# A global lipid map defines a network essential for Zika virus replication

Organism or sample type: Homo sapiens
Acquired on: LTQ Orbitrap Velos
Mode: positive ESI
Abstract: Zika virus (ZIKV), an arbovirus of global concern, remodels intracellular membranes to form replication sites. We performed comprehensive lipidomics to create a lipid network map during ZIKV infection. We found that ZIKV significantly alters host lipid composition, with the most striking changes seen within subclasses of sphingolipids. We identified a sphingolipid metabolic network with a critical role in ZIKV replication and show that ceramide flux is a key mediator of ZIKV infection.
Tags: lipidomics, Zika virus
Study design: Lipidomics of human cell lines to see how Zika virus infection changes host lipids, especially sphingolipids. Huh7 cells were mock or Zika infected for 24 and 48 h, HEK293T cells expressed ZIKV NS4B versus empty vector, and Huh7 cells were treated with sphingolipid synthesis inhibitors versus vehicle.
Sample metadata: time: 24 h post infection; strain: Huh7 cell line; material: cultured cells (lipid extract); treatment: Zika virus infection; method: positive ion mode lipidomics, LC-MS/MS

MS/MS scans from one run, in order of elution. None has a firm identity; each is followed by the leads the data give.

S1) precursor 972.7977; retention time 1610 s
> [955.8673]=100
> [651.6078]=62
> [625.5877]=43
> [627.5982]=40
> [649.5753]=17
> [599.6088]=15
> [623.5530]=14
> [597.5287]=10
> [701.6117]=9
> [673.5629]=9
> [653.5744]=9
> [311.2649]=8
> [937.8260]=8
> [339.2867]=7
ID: Ion formula probably C63H106NO6+.

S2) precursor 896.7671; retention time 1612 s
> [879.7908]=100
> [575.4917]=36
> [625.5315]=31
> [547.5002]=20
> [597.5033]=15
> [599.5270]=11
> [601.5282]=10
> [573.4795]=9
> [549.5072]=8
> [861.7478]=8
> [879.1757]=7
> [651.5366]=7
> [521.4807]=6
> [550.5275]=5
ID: Ion formula probably C57H102NO6+.

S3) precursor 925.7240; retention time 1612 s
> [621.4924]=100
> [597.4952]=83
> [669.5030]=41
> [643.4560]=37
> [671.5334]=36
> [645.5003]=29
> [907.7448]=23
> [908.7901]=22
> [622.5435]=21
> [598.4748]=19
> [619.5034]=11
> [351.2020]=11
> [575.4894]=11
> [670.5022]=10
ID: Ion formula probably C59H98NaO6+. This scan alone may not settle the call.

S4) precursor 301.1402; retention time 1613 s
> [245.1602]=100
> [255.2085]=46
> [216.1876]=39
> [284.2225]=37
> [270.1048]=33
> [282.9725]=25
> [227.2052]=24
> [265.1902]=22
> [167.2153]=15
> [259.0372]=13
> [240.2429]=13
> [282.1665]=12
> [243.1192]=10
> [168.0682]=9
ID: Ion formula probably C16H22NaO4+. This scan alone may not settle the call.

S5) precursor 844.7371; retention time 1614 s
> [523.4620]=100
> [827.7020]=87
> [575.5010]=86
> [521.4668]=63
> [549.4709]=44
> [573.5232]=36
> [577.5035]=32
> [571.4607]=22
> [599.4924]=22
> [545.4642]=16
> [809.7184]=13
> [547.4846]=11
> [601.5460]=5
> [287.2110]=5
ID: Ion formula C53H98NO6+; adduct and structure open.

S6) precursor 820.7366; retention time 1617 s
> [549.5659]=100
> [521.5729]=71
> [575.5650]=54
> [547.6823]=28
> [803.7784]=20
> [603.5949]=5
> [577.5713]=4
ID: Ion formula C51H98NO6+; adduct and structure open. This scan alone may not settle the call.

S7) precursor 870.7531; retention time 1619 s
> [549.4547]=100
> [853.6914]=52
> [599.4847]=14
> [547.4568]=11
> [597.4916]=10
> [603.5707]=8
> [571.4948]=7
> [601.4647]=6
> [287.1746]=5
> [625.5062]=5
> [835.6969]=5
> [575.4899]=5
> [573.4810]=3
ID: Ion formula probably C55H100NO6+.

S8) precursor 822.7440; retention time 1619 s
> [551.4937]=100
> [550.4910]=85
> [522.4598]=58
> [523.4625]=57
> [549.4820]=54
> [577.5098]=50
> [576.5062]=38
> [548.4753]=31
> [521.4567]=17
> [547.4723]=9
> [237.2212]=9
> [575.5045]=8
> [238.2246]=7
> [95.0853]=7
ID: Ion formula probably C51H98NO6+. What was isolated is the M+2 isotope of that ion.

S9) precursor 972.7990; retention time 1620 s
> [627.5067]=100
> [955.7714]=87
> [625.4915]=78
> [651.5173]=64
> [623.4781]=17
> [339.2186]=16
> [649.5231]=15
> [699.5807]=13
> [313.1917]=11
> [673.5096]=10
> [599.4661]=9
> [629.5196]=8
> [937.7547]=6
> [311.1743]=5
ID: Ion formula probably C63H106NO6+.

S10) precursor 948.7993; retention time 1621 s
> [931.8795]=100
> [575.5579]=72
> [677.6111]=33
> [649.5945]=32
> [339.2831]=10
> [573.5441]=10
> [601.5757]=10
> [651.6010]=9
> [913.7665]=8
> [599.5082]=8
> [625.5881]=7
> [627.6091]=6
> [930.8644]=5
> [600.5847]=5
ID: Ion formula probably C61H106NO6+.

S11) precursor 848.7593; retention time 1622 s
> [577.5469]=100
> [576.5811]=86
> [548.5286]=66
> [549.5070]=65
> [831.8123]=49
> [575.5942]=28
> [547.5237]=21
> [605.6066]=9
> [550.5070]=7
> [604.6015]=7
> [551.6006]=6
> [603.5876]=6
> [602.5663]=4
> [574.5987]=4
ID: Ion formula probably C53H100NO6+. What was isolated is the M+2 isotope of that ion.

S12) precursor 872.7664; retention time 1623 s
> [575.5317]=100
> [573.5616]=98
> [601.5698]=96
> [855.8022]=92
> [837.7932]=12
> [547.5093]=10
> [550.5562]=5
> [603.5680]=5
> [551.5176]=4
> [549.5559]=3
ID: Ion formula probably C55H102NO6+. This scan alone may not settle the call.

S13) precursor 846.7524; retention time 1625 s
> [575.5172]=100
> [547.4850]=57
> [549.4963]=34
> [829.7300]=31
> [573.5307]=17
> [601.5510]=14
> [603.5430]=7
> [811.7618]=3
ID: Ion formula probably C53H100NO6+.

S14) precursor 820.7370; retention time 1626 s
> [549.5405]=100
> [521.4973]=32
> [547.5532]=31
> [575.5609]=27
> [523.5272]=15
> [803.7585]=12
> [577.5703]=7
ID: Ion formula C51H98NO6+; adduct and structure open. This scan alone may not settle the call.

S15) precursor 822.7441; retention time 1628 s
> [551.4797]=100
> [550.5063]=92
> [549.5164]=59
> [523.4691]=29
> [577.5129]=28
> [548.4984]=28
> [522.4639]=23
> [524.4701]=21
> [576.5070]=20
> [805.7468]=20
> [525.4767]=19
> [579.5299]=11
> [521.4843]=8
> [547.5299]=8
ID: Ion formula probably C51H98NO6+. What was isolated is the M+2 isotope of that ion.

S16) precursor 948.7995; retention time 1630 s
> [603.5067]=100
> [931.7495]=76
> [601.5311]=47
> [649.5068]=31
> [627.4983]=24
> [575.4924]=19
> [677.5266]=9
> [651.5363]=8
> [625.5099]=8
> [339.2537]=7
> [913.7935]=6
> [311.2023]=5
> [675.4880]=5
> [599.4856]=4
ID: Ion formula probably C61H106NO6+.

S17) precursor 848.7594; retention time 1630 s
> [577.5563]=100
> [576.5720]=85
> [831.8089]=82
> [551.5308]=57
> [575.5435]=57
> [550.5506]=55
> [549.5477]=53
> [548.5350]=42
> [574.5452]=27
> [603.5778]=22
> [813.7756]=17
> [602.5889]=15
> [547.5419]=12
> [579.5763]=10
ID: Ion formula C53H100NO6+; adduct and structure open. What was isolated is the M+2 isotope of that ion.

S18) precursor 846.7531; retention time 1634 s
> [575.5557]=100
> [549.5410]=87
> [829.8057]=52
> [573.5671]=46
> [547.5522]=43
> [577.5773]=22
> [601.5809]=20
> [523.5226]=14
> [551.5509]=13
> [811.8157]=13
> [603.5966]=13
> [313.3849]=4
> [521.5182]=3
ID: Ion formula probably C53H100NO6+. This scan alone may not settle the call.

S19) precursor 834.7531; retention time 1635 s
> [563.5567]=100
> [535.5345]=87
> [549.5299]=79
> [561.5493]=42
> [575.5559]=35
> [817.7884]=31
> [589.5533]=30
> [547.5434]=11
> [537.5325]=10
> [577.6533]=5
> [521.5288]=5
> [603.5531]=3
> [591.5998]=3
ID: Ion formula C52H100NO6+; adduct and structure open. This scan alone may not settle the call.

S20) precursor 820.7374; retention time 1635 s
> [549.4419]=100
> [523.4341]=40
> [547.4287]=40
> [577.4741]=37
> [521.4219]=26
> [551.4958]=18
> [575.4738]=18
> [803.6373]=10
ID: Ion formula probably C51H98NO6+. This scan alone may not settle the call.

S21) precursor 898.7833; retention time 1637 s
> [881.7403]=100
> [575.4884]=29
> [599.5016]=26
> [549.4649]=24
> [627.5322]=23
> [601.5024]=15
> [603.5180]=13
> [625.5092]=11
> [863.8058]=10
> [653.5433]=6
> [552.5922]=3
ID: Ion formula probably C57H104NO6+.

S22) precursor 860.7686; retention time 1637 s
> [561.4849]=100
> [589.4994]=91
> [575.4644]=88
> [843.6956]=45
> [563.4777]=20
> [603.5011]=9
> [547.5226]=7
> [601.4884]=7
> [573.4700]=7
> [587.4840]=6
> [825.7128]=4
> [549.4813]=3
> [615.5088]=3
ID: Ion formula C54H102NO6+; adduct and structure open. This scan alone may not settle the call.

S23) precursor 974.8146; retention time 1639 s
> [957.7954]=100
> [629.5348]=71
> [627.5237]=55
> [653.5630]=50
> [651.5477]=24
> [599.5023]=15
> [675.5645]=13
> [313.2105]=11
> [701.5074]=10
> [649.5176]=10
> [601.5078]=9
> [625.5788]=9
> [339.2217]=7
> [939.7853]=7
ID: Ion formula probably C63H108NO6+.

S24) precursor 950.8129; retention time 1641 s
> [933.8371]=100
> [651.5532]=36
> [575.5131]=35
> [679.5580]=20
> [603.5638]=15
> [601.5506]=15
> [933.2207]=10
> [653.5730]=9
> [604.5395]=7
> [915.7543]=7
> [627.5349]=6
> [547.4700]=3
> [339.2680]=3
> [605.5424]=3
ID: Ion formula probably C61H108NO6+.

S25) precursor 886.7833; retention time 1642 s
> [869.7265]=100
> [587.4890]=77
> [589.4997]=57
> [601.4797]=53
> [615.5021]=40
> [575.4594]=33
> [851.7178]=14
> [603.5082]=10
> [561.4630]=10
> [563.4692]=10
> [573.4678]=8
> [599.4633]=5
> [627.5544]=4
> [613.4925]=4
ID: Ion formula probably C56H104NO6+.

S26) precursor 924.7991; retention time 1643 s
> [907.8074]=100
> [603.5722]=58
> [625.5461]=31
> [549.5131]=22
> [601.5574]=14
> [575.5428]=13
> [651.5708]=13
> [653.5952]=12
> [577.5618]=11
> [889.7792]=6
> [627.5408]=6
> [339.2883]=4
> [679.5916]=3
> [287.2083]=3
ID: Ion formula C59H106NO6+; adduct and structure open. This scan alone may not settle the call.

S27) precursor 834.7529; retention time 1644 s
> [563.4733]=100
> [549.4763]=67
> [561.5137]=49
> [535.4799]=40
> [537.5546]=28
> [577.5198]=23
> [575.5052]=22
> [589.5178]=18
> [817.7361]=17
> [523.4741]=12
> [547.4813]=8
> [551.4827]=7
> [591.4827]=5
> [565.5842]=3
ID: Ion formula C52H100NO6+; adduct and structure open.

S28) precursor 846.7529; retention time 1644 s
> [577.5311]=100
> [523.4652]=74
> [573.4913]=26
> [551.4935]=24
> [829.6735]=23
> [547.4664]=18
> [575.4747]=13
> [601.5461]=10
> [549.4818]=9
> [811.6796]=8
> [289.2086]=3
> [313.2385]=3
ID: Ion formula C53H100NO6+; adduct and structure open.

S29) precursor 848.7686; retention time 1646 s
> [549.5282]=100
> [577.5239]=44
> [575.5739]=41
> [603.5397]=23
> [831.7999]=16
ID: Ion formula probably C53H102NO6+. This scan alone may not settle the call.
